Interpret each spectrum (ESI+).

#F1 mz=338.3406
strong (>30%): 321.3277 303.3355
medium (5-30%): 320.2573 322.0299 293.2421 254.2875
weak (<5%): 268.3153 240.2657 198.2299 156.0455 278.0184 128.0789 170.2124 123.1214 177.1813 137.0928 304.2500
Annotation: Ion formula C22H44NO+; adduct and structure open. A better scan would help confirm this. Some main peaks are unassigned, so the spectrum may be mixed. Retention time: 1973 s.

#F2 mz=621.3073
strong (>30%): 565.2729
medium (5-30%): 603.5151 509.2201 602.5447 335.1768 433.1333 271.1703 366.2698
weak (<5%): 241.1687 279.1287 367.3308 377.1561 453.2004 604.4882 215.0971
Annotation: Ion formula C33H51O7P2+; adduct and structure open. A better scan would help confirm this. Some main peaks are unassigned, so the spectrum may be mixed. Retention time: 1975 s.

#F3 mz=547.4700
strong (>30%): 95.0851 [C7H11+] 121.1006 [C9H13+] 109.1007 [C8H13+] 135.1161 [C10H15+] 97.1007 [C7H13+] 123.1161 [C9H15+] 93.0695 [C7H9+]
medium (5-30%): 107.0851 [C8H11+] 149.1316 [C11H17+] 137.1313 [C10H17+] 219.2089 [C16H27+] 99.0800 [C6H11O+] 547.4681 [precursor] 111.1163 [C8H15+] 139.1108 [C9H15O+] 147.1165 [C11H15+] 125.0957 [C8H13O+] 133.1001 [C10H13+]
Annotation: Ion C35H63O4+, likely [M+H-H2O]+ of C35H64O5; structure open. Likely class: Glycerolipids. Retention time: 1980 s.

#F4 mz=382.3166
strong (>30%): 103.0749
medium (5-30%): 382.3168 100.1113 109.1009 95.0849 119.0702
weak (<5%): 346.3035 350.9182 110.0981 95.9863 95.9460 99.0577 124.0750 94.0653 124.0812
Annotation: Small ions: 119.0702 C5H11O3+, 109.1009 C8H13+, 103.0749 C5H11O2+, 100.1113 C6H14N+, 95.0849 C7H11+. No confident formula. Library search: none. Retention time: 2005 s.

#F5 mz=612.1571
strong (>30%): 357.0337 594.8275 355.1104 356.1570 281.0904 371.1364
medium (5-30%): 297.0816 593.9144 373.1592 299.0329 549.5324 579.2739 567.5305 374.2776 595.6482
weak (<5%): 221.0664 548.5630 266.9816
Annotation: Reads as siloxane background ion. A better scan would help confirm this. Retention time: 2013 s.

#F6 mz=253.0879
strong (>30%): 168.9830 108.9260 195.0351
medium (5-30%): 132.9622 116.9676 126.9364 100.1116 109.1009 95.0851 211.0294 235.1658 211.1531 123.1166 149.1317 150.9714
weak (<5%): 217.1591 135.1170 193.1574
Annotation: Small ions: 149.1317 C11H17+, 123.1166 C9H15+, 109.1009 C8H13+, 95.0851 C7H11+. No confident formula. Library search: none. Retention time: 2027 s.

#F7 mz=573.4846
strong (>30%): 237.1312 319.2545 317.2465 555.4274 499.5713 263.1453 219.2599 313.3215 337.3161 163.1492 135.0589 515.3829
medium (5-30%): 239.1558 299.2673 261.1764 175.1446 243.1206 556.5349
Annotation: Ion formula probably C37H65O4+. Retention time: 2064 s.

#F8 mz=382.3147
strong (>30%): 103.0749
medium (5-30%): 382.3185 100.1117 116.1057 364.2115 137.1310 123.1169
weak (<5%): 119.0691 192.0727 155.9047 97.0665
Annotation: Small ions: 123.1169 C9H15+, 103.0749 C5H11O2+, 100.1117 C6H14N+. No confident formula. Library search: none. Retention time: 2065 s.

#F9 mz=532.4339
strong (>30%): 100.1116 [C6H14N+]
medium (5-30%): 375.1702 431.2327 487.2972
weak (<5%): 472.4515 277.2070 507.6783 107.0285 156.8301 144.1380 392.0799 272.2489 161.0160 217.8513 213.8275 95.0834
Annotation: Ion formula probably C33H58NO4+. A better scan would help confirm this. Retention time: 2083 s.

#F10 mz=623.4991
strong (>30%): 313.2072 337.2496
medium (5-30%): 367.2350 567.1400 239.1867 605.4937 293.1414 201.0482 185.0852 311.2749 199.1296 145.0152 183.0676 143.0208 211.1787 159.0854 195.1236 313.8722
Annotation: Ion formula C41H67O4+; adduct and structure open. A better scan would help confirm this. Some main peaks are unassigned, so the spectrum may be mixed. Retention time: 2089 s.

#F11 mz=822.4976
strong (>30%): 586.3680 [C32H53NNaO7+] 604.3700 766.4907 [C48H66N2O6+•]
medium (5-30%): 368.1636 [C25H22NO2+] 386.1469 587.3622 [C31H52N2NaO7+] 382.1427 [C25H20NO3+] 325.1232 804.7054 605.3733 588.3301 [C36H46NO6+] 765.5150 767.5847
weak (<5%): 270.1729 601.4821 548.3586 637.6687 370.1983
Annotation: Ion C48H69N3NaO7+, likely [M+Na]+ of C48H69N3O7; structure open. A better scan would help confirm this. Retention time: 2099 s.
Possible structures for C48H69N3O7 [M+Na]+ (probability): CC(C)(C)c1cc(Cn2c(=O)n(Cc3cc(C(C)(C)C)c(O)c(C(C)(C)C)c3)c(=O)n(Cc3cc(C(C)(C)C)c(O)c(C(C)(C)CO)c3)c2=O)cc(C(C)(C)C)c1O (in silico), p=5%; CC(C)(C)c1cc(Cn2c(=O)n(Cc3cc(C(C)(C)C)c(O)c(C(C)(C)C)c3)c(=O)n(C(O)c3cc(C(C)(C)C)c(O)c(C(C)(C)C)c3)c2=O)cc(C(C)(C)C)c1O (in silico), p=3%; CC(C)(C)c1cc(Cn2c(=O)n(Cc3cc(C(C)(C)C)c(O)c(C(C)(C)C)c3)c(=O)n(Cc3cc(C(C)(C)C)c(O)c(C(C)(C)C)c3O)c2=O)cc(C(C)(C)C)c1O (in silico), p=3%; something else, p=89%

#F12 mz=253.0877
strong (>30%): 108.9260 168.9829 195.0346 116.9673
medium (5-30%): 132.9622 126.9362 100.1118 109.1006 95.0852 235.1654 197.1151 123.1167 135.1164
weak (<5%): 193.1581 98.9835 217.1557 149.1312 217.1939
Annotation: Small ions: 135.1164 C10H15+, 123.1167 C9H15+, 109.1006 C8H13+, 95.0852 C7H11+. No confident formula. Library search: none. Retention time: 2107 s.

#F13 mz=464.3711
strong (>30%): 446.3667 100.1118 [C6H14N+] 149.0223 [C8H5O3+] 97.0635 [C6H9O+] 95.0850 [C7H11+] 171.1381 [C10H19O2+] 123.0801 [C8H11O+] 109.1007 [C8H13+]
medium (5-30%): 421.4736 124.9990 306.8932 268.7786 358.4419 215.7640 445.3852 164.1062 [C10H14NO+] 194.0922 [C11H14O3+•]
Annotation: Ion formula probably C28H50NO4+. Retention time: 2130 s.

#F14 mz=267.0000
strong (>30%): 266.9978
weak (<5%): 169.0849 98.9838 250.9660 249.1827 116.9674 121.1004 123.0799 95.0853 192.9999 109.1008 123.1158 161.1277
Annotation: Mass differences fit C2H2O3 to 192.9999. No confident formula. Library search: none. Retention time: 2175 s.

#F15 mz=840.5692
strong (>30%): 623.5591 [C39H75O5+] 655.6057
weak (<5%): 198.9407 795.5321 624.3970 656.2445
Annotation: Ion C46H83NO10P+, likely [M+NH4]+ of C46H79O10P; structure open. Likely class: Glycerophospholipids. Retention time: 2179 s.

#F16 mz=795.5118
strong (>30%): 313.2720 [C19H37O3+] 367.2599 311.2355 [C22H31O+] 623.4993 459.2453 293.2246 [C22H29+]
medium (5-30%): 184.0721 [C9H12O4+•] 457.2294 337.2714 [C21H37O3+] 269.2250 [C20H29+] 339.2884 [C21H39O3+] 385.2720 [C25H37O3+] 213.1620 [C16H21+] 795.5057 [precursor] 641.5099 120.9655 283.2405 [C21H31+] 100.1113
Annotation: Ion C44H76O10P+, likely [M+H-H2O]+ of C44H77O11P; structure open. Retention time: 2179 s.

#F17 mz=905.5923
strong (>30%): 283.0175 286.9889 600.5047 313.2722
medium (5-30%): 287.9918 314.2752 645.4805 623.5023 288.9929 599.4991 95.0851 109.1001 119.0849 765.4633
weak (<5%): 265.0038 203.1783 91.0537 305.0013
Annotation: Small ions: 119.0849 C9H11+, 109.1001 C8H13+, 95.0851 C7H11+. No confident formula. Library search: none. Retention time: 2222 s.

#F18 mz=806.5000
strong (>30%): 588.3572 [C39H49NaO3+•] 370.1199
medium (5-30%): 589.3141 241.0714 [C15H10N2Na+] 183.9998
weak (<5%): 371.0886 621.5292 788.6646
Annotation: Ion C48H69N3NaO6+, likely [M+Na]+ of C48H69N3O6; structure open. Likely class: Benzene and substituted derivatives. A better scan would help confirm this. Retention time: 2227 s.
Possible structures for C48H69N3O6 [M+Na]+ (probability): Irganox 3114, CC(C)(C)c1cc(Cn2c(=O)n(Cc3cc(C(C)(C)C)c(O)c(C(C)(C)C)c3)c(=O)n(Cc3cc(C(C)(C)C)c(O)c(C(C)(C)C)c3)c2=O)cc(C(C)(C)C)c1O, p=30%; something else, p=70%

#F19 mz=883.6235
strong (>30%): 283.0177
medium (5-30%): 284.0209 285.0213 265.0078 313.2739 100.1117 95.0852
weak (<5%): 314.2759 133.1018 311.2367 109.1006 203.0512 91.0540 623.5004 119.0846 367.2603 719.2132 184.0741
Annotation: Small ions: 100.1117 C6H14N+, 95.0852 C7H11+. No confident formula. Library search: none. Retention time: 2237 s.

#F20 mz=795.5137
strong (>30%): 313.2719 [C19H37O3+] 367.2600 311.2351 [C22H31O+] 623.4984
medium (5-30%): 293.2246 [C22H29+] 184.0722 [C9H12O4+•] 269.2246 [C20H29+] 385.2708 795.5143 [precursor] 641.5100 283.2398 [C21H31+] 213.1616 95.0853 [C7H11+] 457.2299 227.1774 [C17H23+] 171.1148 199.1462 [C15H19+] 459.2439
Annotation: Ion C44H76O10P+, likely [M+H-H2O]+ of C44H77O11P; structure open. Likely class: Glycerophospholipids. Retention time: 2242 s.

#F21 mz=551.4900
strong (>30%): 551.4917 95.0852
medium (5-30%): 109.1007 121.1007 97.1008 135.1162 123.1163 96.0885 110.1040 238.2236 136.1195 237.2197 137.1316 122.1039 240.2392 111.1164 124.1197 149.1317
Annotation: Ion formula probably C35H65O4+. Retention time: 2251 s.

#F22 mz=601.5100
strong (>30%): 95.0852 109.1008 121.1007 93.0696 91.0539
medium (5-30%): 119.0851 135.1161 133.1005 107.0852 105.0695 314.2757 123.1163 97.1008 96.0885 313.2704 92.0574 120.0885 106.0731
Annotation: Ranked ion formulas (unconfirmed): C34H69N2O6+ 0.54. If right, neutral C34H65NO6, [M+NH4]+. If C34H69N2O6+: fragments: 135.1161 C10H15+, 133.1005 C10H13+, 123.1163 C9H15+, 121.1007 C9H13+, 119.0851 C9H11+, 109.1008 C8H13+, 107.0852 C8H11+, 105.0695 C8H9+, 97.1008 C7H13+, 95.0852 C7H11+, 93.0696 C7H9+, 91.0539 C7H7+. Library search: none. Retention time: 2274 s.

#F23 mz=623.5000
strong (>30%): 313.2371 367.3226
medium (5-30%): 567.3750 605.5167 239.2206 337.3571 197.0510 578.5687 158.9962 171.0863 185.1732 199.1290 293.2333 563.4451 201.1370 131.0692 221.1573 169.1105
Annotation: Ion formula C41H67O4+; adduct and structure open. A better scan would help confirm this. Retention time: 2279 s.

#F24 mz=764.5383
strong (>30%): 184.0722 [C5H15NO4P+]
medium (5-30%): 198.9731 185.0764 186.0764
weak (<5%): 579.5311 155.0085 623.4911 100.1115 451.1459 124.9988 344.1802 593.3703 399.9691 526.7115 489.2531 461.5439 667.5375 498.4081
Annotation: Likely the lipid PS 34:0 (C40H78NO10P, [M+H]+). Retention time: 2286 s.

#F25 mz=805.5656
strong (>30%): 184.0721 [C5H15NO4P+]
medium (5-30%): 185.0751 230.9366 109.9533
weak (<5%): 484.2314 467.3381 [C26H48N2O3P+] 130.9853 622.4547 536.7658 632.4393 338.2903 221.0067 166.9506
Annotation: Ion C42H82N2O10P+, likely [M+NH4]+ of C42H78NO10P; structure open. Retention time: 2304 s.

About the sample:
Organism or sample type: Mus musculus
Instrument: LTQ Orbitrap Velos
Time: 2 days
Method: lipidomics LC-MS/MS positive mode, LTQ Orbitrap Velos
Material: lung
Dataset: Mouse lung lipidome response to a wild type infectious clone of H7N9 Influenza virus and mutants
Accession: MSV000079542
